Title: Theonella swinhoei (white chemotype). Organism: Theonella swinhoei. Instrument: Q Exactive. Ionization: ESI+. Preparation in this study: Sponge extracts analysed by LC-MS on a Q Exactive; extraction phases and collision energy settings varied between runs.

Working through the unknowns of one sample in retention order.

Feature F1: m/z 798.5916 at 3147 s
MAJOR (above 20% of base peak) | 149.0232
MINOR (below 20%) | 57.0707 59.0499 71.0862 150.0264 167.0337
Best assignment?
Fragments with one fitting formula: 71.0862 C5H11+, 57.0707 C4H9+.

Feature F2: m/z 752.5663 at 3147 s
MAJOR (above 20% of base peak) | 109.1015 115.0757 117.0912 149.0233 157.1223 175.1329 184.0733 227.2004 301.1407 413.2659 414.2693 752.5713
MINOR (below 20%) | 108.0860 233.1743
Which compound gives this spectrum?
Fragments with one fitting formula: 117.0912 C6H13O2+, 115.0757 C6H11O2+, 109.1015 C8H13+.

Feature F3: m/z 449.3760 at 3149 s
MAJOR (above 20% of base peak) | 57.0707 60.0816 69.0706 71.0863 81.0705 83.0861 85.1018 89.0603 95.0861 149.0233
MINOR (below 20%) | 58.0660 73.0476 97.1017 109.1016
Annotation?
Fragments with one fitting formula: 109.1016 C8H13+, 97.1017 C7H13+, 95.0861 C7H11+, 89.0603 C4H9O2+, 85.1018 C6H13+, 83.0861 C6H11+, 81.0705 C6H9+, 71.0863 C5H11+, 69.0706 C5H9+, 60.0816 C3H10N+, 58.0660 C3H8N+, 57.0707 C4H9+.

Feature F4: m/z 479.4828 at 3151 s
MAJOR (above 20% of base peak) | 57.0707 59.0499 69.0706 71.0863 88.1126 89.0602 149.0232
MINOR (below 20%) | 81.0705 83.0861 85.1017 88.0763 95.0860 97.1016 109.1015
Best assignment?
Fragments with one fitting formula: 109.1015 C8H13+, 97.1016 C7H13+, 95.0860 C7H11+, 89.0602 C4H9O2+, 88.1126 C5H14N+, 88.0763 C4H10NO+, 85.1017 C6H13+, 83.0861 C6H11+, 81.0705 C6H9+, 71.0863 C5H11+, 69.0706 C5H9+, 59.0499 C3H7O+, 57.0707 C4H9+.

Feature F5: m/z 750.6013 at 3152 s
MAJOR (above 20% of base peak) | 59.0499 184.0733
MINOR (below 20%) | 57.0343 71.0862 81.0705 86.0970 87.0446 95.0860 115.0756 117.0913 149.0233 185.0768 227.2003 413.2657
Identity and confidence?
Fragments with one fitting formula: 117.0913 C6H13O2+, 115.0756 C6H11O2+, 95.0860 C7H11+, 87.0446 C4H7O2+, 86.0970 C5H12N+, 81.0705 C6H9+, 71.0862 C5H11+, 59.0499 C3H7O+, 57.0343 C3H5O+.

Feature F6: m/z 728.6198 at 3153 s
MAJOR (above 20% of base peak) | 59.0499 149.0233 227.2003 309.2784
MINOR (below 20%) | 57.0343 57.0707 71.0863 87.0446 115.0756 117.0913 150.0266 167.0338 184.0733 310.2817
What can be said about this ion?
Fragments with one fitting formula: 117.0913 C6H13O2+, 87.0446 C4H7O2+, 71.0863 C5H11+, 59.0499 C3H7O+, 57.0707 C4H9+, 57.0343 C3H5O+.

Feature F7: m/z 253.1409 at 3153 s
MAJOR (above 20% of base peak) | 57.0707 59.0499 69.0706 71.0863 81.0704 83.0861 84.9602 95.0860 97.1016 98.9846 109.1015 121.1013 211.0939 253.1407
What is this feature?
Fragments with one fitting formula: 109.1015 C8H13+, 97.1016 C7H13+, 95.0860 C7H11+, 83.0861 C6H11+, 81.0704 C6H9+, 71.0863 C5H11+, 69.0706 C5H9+, 59.0499 C3H7O+, 57.0707 C4H9+.

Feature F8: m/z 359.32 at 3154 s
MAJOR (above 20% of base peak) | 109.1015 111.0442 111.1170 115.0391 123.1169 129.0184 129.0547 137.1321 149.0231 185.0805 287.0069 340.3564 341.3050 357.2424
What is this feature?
Fragments with one fitting formula: 123.1169 C9H15+, 115.0391 C5H7O3+, 111.1170 C8H15+, 111.0442 C6H7O2+, 109.1015 C8H13+.

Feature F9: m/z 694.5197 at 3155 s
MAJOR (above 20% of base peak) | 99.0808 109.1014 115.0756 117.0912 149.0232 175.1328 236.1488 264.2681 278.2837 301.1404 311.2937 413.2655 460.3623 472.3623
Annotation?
Fragments with one fitting formula: 117.0912 C6H13O2+, 115.0756 C6H11O2+, 109.1014 C8H13+, 99.0808 C6H11O+.

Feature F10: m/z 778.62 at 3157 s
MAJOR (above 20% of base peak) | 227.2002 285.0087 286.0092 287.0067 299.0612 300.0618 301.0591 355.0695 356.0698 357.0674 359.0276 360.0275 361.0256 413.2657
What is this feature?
Likely siloxane background ion.

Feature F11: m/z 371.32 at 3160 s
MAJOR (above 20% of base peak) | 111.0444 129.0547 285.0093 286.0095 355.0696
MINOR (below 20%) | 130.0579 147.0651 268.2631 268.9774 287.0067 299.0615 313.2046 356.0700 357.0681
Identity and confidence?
Likely siloxane background ion. A better scan would help confirm this.

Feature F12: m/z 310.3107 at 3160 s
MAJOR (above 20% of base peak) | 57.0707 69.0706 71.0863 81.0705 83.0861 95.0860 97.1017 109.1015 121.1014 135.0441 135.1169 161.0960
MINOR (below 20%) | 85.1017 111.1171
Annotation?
Fragments with one fitting formula: 111.1171 C8H15+, 109.1015 C8H13+, 97.1017 C7H13+, 95.0860 C7H11+, 85.1017 C6H13+, 83.0861 C6H11+, 81.0705 C6H9+, 71.0863 C5H11+, 69.0706 C5H9+, 57.0707 C4H9+.

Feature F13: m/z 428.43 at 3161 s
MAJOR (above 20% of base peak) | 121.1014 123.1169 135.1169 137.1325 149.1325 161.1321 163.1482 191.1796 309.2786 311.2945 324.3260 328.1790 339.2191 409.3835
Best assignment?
Fragments with one fitting formula: 163.1482 C12H19+, 149.1325 C11H17+, 137.1325 C10H17+, 135.1169 C10H15+, 123.1169 C9H15+, 121.1014 C9H13+.

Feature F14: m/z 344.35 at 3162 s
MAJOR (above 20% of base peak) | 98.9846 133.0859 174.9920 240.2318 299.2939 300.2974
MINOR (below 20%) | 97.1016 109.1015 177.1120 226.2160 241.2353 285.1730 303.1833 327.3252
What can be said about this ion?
Fragments with one fitting formula: 109.1015 C8H13+, 97.1016 C7H13+.

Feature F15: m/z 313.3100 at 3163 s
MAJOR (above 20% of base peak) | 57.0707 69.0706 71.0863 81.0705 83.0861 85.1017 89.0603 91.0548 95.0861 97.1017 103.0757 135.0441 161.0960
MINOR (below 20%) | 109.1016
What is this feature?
Fragments with one fitting formula: 109.1016 C8H13+, 103.0757 C5H11O2+, 97.1017 C7H13+, 95.0861 C7H11+, 91.0548 C7H7+, 89.0603 C4H9O2+, 85.1017 C6H13+, 83.0861 C6H11+, 81.0705 C6H9+, 71.0863 C5H11+, 69.0706 C5H9+, 57.0707 C4H9+.
